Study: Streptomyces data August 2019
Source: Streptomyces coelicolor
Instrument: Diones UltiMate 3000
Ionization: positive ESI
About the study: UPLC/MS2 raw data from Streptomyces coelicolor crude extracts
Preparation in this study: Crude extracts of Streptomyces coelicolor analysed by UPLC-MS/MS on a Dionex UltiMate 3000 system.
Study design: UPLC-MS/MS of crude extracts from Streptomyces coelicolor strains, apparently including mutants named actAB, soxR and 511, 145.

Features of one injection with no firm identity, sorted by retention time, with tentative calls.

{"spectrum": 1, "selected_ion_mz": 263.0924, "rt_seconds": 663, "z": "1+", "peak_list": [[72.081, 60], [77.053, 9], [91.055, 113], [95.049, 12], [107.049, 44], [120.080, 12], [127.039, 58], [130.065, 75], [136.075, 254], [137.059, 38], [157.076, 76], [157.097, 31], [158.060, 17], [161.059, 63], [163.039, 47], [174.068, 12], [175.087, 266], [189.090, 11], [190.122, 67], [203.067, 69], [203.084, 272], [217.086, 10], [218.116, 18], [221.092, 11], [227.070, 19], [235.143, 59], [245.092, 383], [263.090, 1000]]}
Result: Tentative composition C14H15O5+. Another ion of the same compound would help confirm this. Some main peaks are unassigned, so the spectrum may be mixed.

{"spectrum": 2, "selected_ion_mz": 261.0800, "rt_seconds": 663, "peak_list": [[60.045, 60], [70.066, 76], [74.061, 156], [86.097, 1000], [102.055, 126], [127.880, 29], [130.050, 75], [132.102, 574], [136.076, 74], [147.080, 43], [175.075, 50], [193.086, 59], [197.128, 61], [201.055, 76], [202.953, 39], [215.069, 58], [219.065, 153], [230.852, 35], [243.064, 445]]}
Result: By mass alone: 70.066 C4H8N+, 60.045 C2H6NO+.

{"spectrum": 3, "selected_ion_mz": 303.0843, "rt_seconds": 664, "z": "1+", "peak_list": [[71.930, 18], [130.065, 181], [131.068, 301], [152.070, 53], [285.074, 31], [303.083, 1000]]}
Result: Ion formula C14H16NaO6+; adduct and structure open. Another ion of the same compound would help confirm this.

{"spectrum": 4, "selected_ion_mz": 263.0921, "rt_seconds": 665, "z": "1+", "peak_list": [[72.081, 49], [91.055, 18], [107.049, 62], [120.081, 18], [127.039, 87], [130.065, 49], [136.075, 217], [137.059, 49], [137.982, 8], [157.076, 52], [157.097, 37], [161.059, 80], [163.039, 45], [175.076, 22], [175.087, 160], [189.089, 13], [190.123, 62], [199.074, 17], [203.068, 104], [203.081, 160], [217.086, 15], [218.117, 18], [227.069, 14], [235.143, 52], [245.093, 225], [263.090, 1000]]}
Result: Ion formula C14H15O5+; adduct and structure open. Another ion of the same compound would help confirm this.

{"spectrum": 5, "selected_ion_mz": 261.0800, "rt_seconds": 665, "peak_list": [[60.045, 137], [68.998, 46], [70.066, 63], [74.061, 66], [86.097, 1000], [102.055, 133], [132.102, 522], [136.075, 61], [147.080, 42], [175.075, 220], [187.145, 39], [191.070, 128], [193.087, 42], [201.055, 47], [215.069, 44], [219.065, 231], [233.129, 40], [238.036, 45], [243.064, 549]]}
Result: By mass alone: 70.066 C4H8N+, 60.045 C2H6NO+.

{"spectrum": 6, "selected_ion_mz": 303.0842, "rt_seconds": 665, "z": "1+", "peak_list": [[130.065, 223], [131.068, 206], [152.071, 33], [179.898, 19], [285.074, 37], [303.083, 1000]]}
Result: Ion formula C14H16NaO6+; adduct and structure open. Another ion of the same compound would help confirm this.

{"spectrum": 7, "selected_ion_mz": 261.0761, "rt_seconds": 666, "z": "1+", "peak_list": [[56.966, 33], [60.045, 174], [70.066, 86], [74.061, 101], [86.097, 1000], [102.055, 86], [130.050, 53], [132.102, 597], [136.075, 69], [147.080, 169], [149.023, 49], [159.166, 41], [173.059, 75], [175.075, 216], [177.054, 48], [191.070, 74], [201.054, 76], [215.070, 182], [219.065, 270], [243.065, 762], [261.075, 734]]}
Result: Losses from the precursor: H2O to 243.065, C2H2O to 219.065, CH2O2 to 215.070, C3H2O3 to 175.075. By mass alone: 130.050 C5H8NO3+, 102.055 C4H8NO2+, 86.097 C5H12N+, 74.061 C3H8NO+. Possible markers: 86.097 (leucine or isoleucine immonium).

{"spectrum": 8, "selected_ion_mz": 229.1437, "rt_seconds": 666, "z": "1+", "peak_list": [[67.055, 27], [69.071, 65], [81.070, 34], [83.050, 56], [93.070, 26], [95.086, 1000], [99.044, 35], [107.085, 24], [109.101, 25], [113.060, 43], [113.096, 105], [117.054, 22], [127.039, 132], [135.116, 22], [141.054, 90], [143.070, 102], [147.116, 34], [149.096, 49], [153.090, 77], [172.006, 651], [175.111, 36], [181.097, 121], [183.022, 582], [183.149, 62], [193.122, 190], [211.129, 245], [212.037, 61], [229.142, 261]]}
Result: Likely formula C12H20O4 ([M+H]+, ion C12H21O4+).
